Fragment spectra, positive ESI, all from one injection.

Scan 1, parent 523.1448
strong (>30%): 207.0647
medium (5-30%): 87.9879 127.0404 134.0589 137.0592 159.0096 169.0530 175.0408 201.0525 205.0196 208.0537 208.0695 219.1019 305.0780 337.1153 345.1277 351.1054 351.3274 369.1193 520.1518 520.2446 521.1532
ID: The ion is C24H27O13+. This scan alone may not settle the call. It comes off at 185 s.

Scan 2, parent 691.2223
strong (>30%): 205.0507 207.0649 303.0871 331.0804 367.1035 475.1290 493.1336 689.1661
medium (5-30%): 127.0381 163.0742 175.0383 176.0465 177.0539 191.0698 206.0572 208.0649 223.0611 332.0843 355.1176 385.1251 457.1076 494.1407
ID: Ion formula probably C31H40NaO16+. This scan alone may not settle the call. (p = 0.69). It comes off at 186 s.
Peaks: 385.1251 C19H22NaO7+; 367.1035 C17H19O9+; 355.1176 C20H19O6+; 303.0871 C16H15O6+; 223.0611 C11H11O5+; 207.0649 C11H11O4+; 206.0572 C11H10O4+•; 205.0507 C11H9O4+; 191.0698 C11H11O3+; 177.0539 C10H9O3+; 176.0465 C10H8O3+•; 175.0383 C10H7O3+; 127.0381 C6H7O3+

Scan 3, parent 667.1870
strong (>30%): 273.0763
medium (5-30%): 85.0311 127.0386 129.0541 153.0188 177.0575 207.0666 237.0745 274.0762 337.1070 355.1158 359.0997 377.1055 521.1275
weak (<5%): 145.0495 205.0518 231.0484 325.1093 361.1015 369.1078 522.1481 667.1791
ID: Likely formula C30H34O17 ([M+H]+, ion C30H35O17+). This scan alone may not settle the call. (p = 0.78). It comes off at 186 s.
Peaks: 521.1275 C24H25O13+; 337.1070 C20H17O5+; 273.0763 C15H13O5+; 153.0188 C7H5O4+; 145.0495 C6H9O4+; 129.0541 C6H9O3+; 127.0386 C6H7O3+
Ranked candidates for C30H34O17 [M+H]+: 6''-O-Malonylnaringin, CC1OC(OC2C(Oc3cc(O)c4c(c3)OC(c3ccc(O)cc3)CC4=O)OC(COC(=O)CC(=O)O)C(O)C2O)C(O)C(O)C1O, p=0.27; not listed, p=0.73

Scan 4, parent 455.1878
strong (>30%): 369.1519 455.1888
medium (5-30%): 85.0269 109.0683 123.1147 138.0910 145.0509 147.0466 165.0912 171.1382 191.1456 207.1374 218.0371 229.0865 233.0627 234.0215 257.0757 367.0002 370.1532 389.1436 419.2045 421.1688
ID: Likely formula C20H32O10 ([M+Na]+, ion C20H32NaO10+). This scan alone may not settle the call. (p = 0.74). It comes off at 188 s.
Peaks: 455.1888 C20H32NaO10+ precursor; 369.1519 C16H26NaO8+ loss of C4H6O2; 233.0627 C7H14NaO7+; 229.0865 C14H13O3+; 207.1374 C13H19O2+; 171.1382 C10H19O2+; 165.0912 C10H13O2+; 85.0269 C2H6NaO2+

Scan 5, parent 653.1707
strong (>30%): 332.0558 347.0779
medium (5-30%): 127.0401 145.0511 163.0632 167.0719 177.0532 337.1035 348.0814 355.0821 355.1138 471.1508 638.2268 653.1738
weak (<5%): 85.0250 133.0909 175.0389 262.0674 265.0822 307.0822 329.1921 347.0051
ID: Likely formula C29H32O17 ([M+H]+, ion C29H33O17+). (p = 0.82). It comes off at 188 s.
Peaks: 653.1738 C29H33O17+ precursor; 471.1508 C21H27O12+; 355.1138 C27H15O+; 355.0821 C19H15O7+; 347.0779 C17H15O8+; 307.0822 C15H15O7+; 175.0389 C10H7O3+

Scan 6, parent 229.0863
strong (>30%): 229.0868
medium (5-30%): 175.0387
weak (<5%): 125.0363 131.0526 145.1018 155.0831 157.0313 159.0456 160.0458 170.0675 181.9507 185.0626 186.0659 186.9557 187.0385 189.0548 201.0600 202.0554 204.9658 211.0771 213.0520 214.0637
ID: The ion is C14H13O3+. It comes off at 190 s.

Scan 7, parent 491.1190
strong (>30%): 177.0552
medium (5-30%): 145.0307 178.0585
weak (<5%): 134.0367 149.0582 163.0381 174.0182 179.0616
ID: The ion is C23H23O12+. This scan alone may not settle the call. (p = 0.94). It comes off at 191 s.
Peaks: 177.0552 C10H9O3+

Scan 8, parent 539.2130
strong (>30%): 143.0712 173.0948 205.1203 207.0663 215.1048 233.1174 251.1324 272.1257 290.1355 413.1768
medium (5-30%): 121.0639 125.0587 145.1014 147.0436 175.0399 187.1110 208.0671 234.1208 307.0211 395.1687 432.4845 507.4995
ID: Ion formula probably C26H35O12+. This scan alone may not settle the call. (p = 0.70). It comes off at 194 s.
Peaks: 395.1687 C20H27O8+; 272.1257 C13H20O6+•; 233.1174 C14H17O3+; 207.0663 C11H11O4+; 187.1110 C13H15O+; 175.0399 C10H7O3+; 147.0436 C9H7O2+; 145.1014 C11H13+; 143.0712 C7H11O3+

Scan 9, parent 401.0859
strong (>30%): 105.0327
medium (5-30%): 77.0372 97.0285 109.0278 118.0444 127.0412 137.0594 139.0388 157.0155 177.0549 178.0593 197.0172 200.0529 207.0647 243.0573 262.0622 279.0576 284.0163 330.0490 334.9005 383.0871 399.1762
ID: Ion formula probably C20H17O9+. This ion alone may not settle the call. (p = 0.67). It comes off at 196 s.
Peaks: 207.0647 C11H11O4+; 177.0549 C10H9O3+; 139.0388 C7H7O3+; 137.0594 C8H9O2+; 109.0278 C6H5O2+; 105.0327 C7H5O+; 97.0285 C5H5O2+

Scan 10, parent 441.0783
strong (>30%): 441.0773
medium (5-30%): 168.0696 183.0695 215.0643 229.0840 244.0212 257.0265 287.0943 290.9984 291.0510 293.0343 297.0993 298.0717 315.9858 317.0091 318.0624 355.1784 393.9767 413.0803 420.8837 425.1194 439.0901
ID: The ion is C20H18NaO10+. This ion alone may not settle the call. It comes off at 196 s.

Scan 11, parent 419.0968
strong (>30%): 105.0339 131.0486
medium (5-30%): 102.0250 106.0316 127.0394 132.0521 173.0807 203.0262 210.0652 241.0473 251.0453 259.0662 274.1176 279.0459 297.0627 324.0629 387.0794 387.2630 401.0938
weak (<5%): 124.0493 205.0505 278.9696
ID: The ion is C20H19O10+. This scan alone may not settle the call. (p = 0.97). It comes off at 196 s.
Peaks: 205.0505 C11H9O4+; 173.0807 C8H13O4+; 131.0486 C9H7O+; 127.0394 C6H7O3+; 105.0339 C7H5O+

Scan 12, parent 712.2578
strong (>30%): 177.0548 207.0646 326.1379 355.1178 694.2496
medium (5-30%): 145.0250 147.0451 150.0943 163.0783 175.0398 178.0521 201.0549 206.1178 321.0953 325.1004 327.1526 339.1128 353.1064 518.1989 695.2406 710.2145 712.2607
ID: Likely formula C36H41NO14 ([M+H]+, ion C36H42NO14+). This scan alone may not settle the call. (p = 0.79). It comes off at 197 s.
Peaks: 712.2607 C36H42NO14+ precursor; 694.2496 C36H40NO13+ loss of H2O; 518.1989 C33H28NO5+; 355.1178 C20H19O6+; 353.1064 C23H15NO3+•; 326.1379 C19H20NO4+; 207.0646 C11H11O4+; 206.1178 C12H16NO2+; 201.0549 C12H9O3+; 177.0548 C10H9O3+; 175.0398 C10H7O3+; 147.0451 C9H7O2+

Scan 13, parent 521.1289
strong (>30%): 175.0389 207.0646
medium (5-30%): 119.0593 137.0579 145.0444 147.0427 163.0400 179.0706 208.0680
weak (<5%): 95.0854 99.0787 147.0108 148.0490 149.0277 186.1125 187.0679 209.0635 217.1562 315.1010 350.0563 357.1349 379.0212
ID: The ion is C24H25O13+. This scan alone may not settle the call. (p = 0.97). It comes off at 198 s.
Peaks: 357.1349 C20H21O6+; 315.1010 C21H15O3+; 207.0646 C11H11O4+; 179.0706 C10H11O3+; 175.0389 C10H7O3+; 163.0400 C9H7O3+

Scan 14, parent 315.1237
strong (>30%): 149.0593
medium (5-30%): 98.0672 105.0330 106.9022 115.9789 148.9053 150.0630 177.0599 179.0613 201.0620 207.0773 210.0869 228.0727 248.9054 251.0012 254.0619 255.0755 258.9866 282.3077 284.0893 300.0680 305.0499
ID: [M+H]+ of C18H18O5; a weak lead is Diethylene glycol dibenzoate, O=C(OCCOCCOC(=O)c1ccccc1)c1ccccc1 or something close to it. (p = 0.58). It comes off at 198 s.
Peaks: 149.0593 C9H9O2+; 105.0330 C7H5O+
Ranked candidates for C18H18O5 [M+H]+: Diethylene glycol dibenzoate, O=C(OCCOCCOC(=O)c1ccccc1)c1ccccc1, p=0.43; not listed, p=0.57

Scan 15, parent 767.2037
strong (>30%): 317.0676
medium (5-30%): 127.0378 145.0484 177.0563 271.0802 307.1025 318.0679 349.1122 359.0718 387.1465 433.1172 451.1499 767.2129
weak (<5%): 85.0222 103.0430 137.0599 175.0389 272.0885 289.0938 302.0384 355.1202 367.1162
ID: Ion formula probably C34H39O20+. This scan alone may not settle the call. It comes off at 200 s.

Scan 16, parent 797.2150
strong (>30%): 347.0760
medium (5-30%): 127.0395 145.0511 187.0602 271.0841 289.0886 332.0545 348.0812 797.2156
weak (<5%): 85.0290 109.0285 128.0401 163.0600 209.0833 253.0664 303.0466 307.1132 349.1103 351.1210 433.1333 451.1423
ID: Likely formula C35H40O21 ([M+H]+, ion C35H41O21+). (p = 0.88). It comes off at 201 s.
Peaks: 797.2156 C35H41O21+ precursor; 433.1333 C18H25O12+; 347.0760 C17H15O8+; 187.0602 C8H11O5+; 127.0395 C6H7O3+; 109.0285 C6H5O2+

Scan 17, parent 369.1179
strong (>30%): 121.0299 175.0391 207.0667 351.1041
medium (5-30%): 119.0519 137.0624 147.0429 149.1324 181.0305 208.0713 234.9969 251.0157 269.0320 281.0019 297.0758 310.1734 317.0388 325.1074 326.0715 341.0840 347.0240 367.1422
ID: Likely formula C17H20O9 ([M+H]+, ion C17H21O9+). It comes off at 201 s.

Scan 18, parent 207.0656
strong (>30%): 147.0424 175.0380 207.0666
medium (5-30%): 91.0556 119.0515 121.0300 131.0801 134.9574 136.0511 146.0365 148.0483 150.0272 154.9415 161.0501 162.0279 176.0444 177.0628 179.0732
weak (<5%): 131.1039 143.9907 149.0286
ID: The ion is C11H11O4+. This scan alone may not settle the call. It comes off at 202 s.

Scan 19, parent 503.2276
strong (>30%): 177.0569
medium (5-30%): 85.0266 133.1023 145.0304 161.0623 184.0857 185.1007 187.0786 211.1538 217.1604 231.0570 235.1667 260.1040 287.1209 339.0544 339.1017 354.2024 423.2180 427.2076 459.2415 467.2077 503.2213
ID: Ion formula probably C27H35O9+. This scan alone may not settle the call. Some main peaks are unassigned, so the spectrum may be mixed. It comes off at 203 s.

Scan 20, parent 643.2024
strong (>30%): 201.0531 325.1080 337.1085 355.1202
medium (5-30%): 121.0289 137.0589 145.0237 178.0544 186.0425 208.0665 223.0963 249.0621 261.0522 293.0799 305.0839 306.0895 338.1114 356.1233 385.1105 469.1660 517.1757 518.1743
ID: [M+Na]+ of C30H36O14; a weak lead is COc1cc(C2Oc3c(OC)cc(C=CC(=O)OCC4OC(OC(C)(C)C(=O)O)C(O)C(O)C4O)cc3C2CO)ccc1O or something close to it. This scan alone may not settle the call. (p = 0.67). It comes off at 203 s.
Peaks: 518.1743 C24H31NaO11+•; 469.1660 C29H25O6+; 385.1105 C15H22NaO10+; 355.1202 C11H24NaO11+; 337.1085 C20H17O5+; 325.1080 C19H17O5+; 306.0895 C19H14O4+•; 305.0839 C10H18NaO9+; 261.0522 C15H10NaO3+; 223.0963 C12H15O4+; 201.0531 C10H10NaO3+; 121.0289 C7H5O2+
Ranked candidates for C30H36O14 [M+Na]+: COc1cc(C2Oc3c(OC)cc(C=CC(=O)OCC4OC(OC(C)(C)C(=O)O)C(O)C(O)C4O)cc3C2CO)ccc1O, p=0.67; not listed, p=0.33

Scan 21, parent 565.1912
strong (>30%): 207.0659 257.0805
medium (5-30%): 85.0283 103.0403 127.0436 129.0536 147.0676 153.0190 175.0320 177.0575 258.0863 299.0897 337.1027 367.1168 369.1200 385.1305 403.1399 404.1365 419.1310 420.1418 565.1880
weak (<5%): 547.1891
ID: Likely formula C27H32O13 ([M+H]+, ion C27H33O13+). This scan alone may not settle the call. (p = 0.92). It comes off at 204 s.
Peaks: 565.1880 C27H33O13+ precursor; 403.1399 C21H23O8+; 385.1305 C21H21O7+; 369.1200 C17H21O9+; 367.1168 C21H19O6+; 257.0805 C15H13O4+; 207.0659 C11H11O4+; 153.0190 C7H5O4+; 85.0283 C4H5O2+
Ranked candidates for C27H32O13 [M+H]+: Pinocembrin 7-rhamnosylglucoside, CC1OC(OC2C(Oc3cc(O)c4c(c3)OC(c3ccccc3)CC4=O)OC(CO)C(O)C2O)C(O)C(O)C1O, p=0.10; CC1OC(OCC2OC(Oc3cc(O)c4c(c3)OC(c3ccccc3)CC4=O)C(O)C(O)C2O)C(O)C(O)C1O, p=0.07; not listed, p=0.83

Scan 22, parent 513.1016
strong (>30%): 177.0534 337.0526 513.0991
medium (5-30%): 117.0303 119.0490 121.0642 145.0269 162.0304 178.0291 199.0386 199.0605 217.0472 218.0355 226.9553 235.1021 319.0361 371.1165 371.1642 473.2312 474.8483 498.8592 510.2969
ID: The ion is C23H22NaO12+. It comes off at 205 s.

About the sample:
Organism: Citrus sinensis
Instrument: maXis 4G
Preparation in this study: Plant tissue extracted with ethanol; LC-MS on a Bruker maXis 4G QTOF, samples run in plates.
Health: Sick
Hlb disease rating: 4
Strain: Valencia
Material: Budwood
Genotype: rootstock: Swingle
Study: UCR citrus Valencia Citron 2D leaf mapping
